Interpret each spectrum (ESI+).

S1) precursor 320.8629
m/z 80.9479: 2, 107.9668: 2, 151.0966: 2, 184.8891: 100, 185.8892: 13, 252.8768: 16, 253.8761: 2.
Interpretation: Reads as inorganic or metal-containing ion. (p = 0.80). Retention time: 560 s.

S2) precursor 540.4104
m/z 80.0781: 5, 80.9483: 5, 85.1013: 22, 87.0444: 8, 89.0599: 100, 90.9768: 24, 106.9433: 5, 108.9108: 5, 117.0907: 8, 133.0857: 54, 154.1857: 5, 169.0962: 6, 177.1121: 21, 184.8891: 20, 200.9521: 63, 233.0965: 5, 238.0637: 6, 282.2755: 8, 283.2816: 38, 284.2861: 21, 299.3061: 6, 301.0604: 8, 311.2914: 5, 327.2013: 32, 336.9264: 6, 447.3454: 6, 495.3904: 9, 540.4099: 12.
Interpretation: Tentative composition C27H58NO9+. (p = 0.53). Retention time: 563 s.
Peaks:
  85.1013 = C6H13+
  87.0444 = C4H7O2+
  89.0599 = C4H9O2+
  117.0907 = C6H13O2+
  133.0857 = C6H13O3+
  177.1121 = C8H17O4+
  327.2013 = C14H31O8+
  495.3904 = C26H55O8+ (loss of CH3NO)
  540.4099 = C27H58NO9+ (precursor)

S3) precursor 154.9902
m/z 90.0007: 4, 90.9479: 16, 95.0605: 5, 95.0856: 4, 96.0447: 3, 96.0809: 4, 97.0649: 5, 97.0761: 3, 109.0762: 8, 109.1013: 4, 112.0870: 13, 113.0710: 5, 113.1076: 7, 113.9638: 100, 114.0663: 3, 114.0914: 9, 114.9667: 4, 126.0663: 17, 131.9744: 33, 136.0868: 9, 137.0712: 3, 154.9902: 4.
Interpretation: Likely iron adduct ion: FeC4H7N2O+. This scan alone may not settle the call. (p = 0.94). Retention time: 563 s.

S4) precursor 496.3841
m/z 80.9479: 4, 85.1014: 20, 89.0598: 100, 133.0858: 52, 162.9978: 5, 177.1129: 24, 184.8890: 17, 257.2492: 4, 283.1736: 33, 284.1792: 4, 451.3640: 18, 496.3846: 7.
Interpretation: Likely formula C25H50O8 ([M+NH4]+, ion C25H54NO8+). (p = 0.74). Retention time: 563 s.
Peaks:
  85.1014 = C6H13+
  89.0598 = C4H9O2+
  133.0858 = C6H13O3+
  177.1129 = C8H17O4+
  257.2492 = C16H33O2+
  283.1736 = C12H27O7+
  451.3640 = C24H51O7+ (loss of CH3NO)
  496.3846 = C25H54NO8+ (precursor)
Structure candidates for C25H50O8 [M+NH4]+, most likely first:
  0.16 CCCCCCCCCCCCOCCOCCOCCOCCOCCOCCOC=O (in silico)
  0.84 something else

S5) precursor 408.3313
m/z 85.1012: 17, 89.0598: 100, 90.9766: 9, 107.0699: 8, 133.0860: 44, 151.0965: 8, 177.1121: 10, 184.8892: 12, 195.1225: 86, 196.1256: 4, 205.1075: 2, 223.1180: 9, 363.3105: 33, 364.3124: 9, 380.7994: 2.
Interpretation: Tentatively 2-[2-[2-(2-dodecoxyethoxy)ethoxy]ethoxy]ethyl formate, CCCCCCCCCCCCOCCOCCOCCOCCOC=O or a related isomer (C21H42O6, [M+NH4]+). Likely class: Carboxylic acids and derivatives. (p = 0.52). Retention time: 565 s.
Peaks:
  85.1012 = C6H13+
  107.0699 = C4H11O3+
  151.0965 = C6H15O4+
  195.1225 = C8H19O5+
  223.1180 = C9H19O6+
  363.3105 = C20H43O5+ (loss of CH3NO)
Structure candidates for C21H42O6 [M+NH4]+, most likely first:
  0.39 2-[2-[2-(2-dodecoxyethoxy)ethoxy]ethoxy]ethyl formate, CCCCCCCCCCCCOCCOCCOCCOCCOC=O
  0.61 something else

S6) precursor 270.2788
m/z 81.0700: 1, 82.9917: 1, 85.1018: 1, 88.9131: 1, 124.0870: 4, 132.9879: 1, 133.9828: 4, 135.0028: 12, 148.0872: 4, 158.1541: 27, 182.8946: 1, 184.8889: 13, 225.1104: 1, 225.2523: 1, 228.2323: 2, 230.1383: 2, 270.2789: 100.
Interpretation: Tentative composition C17H36NO+. Retention time: 567 s.

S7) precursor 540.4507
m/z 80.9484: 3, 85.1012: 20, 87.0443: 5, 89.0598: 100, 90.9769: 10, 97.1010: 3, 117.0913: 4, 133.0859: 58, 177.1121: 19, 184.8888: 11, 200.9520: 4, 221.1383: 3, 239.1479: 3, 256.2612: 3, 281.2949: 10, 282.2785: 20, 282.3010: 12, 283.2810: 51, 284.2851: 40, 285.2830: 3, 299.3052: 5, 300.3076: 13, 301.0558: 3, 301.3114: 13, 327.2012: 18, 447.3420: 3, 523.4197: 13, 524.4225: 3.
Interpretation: Tentative composition C28H62NO8+. This scan alone may not settle the call. (p = 0.79). Retention time: 569 s.
Peaks:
  85.1012 = C6H13+
  87.0443 = C4H7O2+
  282.2785 = C18H36NO+
  301.3114 = C19H41O2+
  327.2012 = C14H31O8+
  523.4197 = C28H59O8+ (loss of NH3)

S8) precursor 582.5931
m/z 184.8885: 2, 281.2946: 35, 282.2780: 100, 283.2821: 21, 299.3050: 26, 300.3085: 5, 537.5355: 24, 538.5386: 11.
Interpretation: [M+NH4]+ of C36H72N2O2; probably N-[2-(hexadecanoylamino)ethyl]octadecanamide, CCCCCCCCCCCCCCCCCC(=O)NCCNC(=O)CCCCCCCCCCCCCCC or a near isomer. (p = 0.71). Retention time: 569 s.
Peaks:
  281.2946 = C18H37N2+
  282.2780 = C18H36NO+
  299.3050 = C18H39N2O+
  537.5355 = C34H69N2O2+ (loss of C2H7N)
Structure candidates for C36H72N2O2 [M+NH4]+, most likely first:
  0.71 N-[2-(hexadecanoylamino)ethyl]octadecanamide, CCCCCCCCCCCCCCCCCC(=O)NCCNC(=O)CCCCCCCCCCCCCCC
  0.29 something else

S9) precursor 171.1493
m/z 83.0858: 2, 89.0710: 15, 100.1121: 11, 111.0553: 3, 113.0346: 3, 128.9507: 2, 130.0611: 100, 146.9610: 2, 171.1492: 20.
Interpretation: Likely formula C9H18N2O ([M+H]+, ion C9H19N2O+). Much of the strong signal is not assigned to this ion. Retention time: 569 s.

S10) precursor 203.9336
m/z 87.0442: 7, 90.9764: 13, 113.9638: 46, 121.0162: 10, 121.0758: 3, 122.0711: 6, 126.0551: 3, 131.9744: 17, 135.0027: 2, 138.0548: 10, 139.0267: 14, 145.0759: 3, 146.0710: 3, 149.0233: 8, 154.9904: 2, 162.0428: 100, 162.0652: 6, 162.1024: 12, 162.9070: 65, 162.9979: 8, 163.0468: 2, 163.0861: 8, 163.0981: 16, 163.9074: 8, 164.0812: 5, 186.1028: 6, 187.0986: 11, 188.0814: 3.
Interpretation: No annotation. Retention time: 570 s.

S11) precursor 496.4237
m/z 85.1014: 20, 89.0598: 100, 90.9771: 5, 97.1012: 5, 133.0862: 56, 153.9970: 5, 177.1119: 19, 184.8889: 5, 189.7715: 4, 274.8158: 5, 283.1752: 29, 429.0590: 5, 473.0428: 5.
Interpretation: Likely formula C26H54O7 ([M+NH4]+, ion C26H58NO7+). (p = 0.89). Retention time: 570 s.
Peaks:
  85.1014 = C6H13+
  97.1012 = C7H13+
  283.1752 = C12H27O7+
Structure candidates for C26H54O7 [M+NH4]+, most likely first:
  0.30 3,6,9,12,15,18-Hexaoxadotriacontan-1-ol, CCCCCCCCCCCCCCOCCOCCOCCOCCOCCOCCO
  0.07 CCCCCCCCCCCCC(C)OCCOCCOCCOCCOCCOCCO (in silico)
  0.63 something else

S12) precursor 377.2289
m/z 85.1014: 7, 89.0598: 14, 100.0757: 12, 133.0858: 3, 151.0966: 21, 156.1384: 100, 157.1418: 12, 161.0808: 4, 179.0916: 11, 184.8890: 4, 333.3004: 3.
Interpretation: Ranked ion formulas (unconfirmed): C17H33N2O7+ (score 0.52, explains 75%). Under C17H33N2O7+: assigned ions: 179.0916 C7H15O5+, 156.1384 C9H18NO+, 151.0966 C6H15O4+, 100.0757 C5H10NO+, 89.0598 C4H9O2+, 85.1014 C6H13+. Retention time: 571 s.

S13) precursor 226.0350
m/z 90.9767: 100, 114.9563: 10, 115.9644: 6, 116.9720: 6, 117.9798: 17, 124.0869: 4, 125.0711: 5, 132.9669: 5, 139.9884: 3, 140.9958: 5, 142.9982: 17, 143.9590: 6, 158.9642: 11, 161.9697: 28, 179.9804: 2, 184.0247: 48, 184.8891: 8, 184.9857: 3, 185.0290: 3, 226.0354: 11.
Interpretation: Reads as inorganic or metal-containing ion. (p = 0.80). Retention time: 571 s.

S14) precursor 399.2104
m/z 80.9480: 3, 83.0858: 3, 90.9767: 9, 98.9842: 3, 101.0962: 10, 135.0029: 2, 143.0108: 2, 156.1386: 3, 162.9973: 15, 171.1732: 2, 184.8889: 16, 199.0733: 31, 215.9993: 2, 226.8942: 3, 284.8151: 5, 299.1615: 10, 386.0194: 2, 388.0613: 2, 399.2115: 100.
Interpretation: No annotation. Retention time: 571 s.

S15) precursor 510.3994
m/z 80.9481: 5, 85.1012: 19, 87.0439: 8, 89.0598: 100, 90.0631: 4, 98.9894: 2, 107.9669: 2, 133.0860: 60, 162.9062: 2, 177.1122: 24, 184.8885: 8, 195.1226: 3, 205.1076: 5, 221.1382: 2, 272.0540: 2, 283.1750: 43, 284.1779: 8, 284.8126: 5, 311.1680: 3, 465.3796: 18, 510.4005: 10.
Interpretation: Likely formula C26H52O8 ([M+NH4]+, ion C26H56NO8+). (p = 0.74). Retention time: 572 s.
Peaks:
  85.1012 = C6H13+
  87.0439 = C4H7O2+
  89.0598 = C4H9O2+
  133.0860 = C6H13O3+
  177.1122 = C8H17O4+
  205.1076 = C9H17O5+
  283.1750 = C12H27O7+
  465.3796 = C25H53O7+ (loss of CH3NO)
  510.4005 = C26H56NO8+ (precursor)

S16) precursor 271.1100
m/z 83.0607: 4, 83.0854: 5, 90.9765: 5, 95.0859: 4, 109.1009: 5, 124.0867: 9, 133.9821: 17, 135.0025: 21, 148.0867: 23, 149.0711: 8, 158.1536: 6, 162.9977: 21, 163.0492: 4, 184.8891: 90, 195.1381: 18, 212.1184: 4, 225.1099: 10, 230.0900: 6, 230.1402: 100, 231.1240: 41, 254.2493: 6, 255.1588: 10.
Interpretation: Unassigned. Retention time: 572 s.

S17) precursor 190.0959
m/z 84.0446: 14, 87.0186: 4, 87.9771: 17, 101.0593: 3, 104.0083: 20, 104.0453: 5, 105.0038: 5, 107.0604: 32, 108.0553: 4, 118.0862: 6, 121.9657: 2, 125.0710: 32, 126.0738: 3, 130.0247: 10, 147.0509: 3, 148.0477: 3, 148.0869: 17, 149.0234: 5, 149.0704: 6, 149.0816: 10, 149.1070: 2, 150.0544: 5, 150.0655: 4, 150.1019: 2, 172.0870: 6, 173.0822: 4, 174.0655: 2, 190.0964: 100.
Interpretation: No annotation. Retention time: 574 s.

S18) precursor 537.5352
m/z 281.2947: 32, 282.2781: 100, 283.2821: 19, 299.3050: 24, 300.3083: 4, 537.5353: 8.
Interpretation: Tentatively N-[2-(hexadecanoylamino)ethyl]hexadecanamide, CCCCCCCCCCCCCCCC(=O)NCCNC(=O)CCCCCCCCCCCCCCC or a related isomer (C34H68N2O2, [M+H]+). Likely class: Fatty Acyls. (p = 0.68). Retention time: 574 s.
Peaks:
  281.2947 = C18H37N2+
  282.2781 = C18H36NO+
  299.3050 = C18H39N2O+
  537.5353 = C34H69N2O2+ (precursor)
Structure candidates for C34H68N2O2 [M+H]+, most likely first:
  0.68 N-[2-(hexadecanoylamino)ethyl]hexadecanamide, CCCCCCCCCCCCCCCC(=O)NCCNC(=O)CCCCCCCCCCCCCCC
  0.32 something else

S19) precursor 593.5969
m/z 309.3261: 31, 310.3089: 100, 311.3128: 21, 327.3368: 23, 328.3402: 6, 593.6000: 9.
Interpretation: Tentatively CCCCCCCCCCCCCCCCCC(=O)NCCNC(=O)CCCCCCCCCCCCCCCCC or a related isomer (C38H76N2O2, [M+H]+). (p = 0.52). Retention time: 575 s.
Peaks:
  309.3261 = C20H41N2+
  310.3089 = C20H40NO+
  327.3368 = C20H43N2O+
  593.6000 = C38H77N2O2+ (precursor)
Structure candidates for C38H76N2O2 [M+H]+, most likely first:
  0.44 CCCCCCCCCCCCCCCCCC(=O)NCCNC(=O)CCCCCCCCCCCCCCCCC
  0.56 something else

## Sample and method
MS platform: Q Exactive
Run type: blank
Title: ONR RatStudy
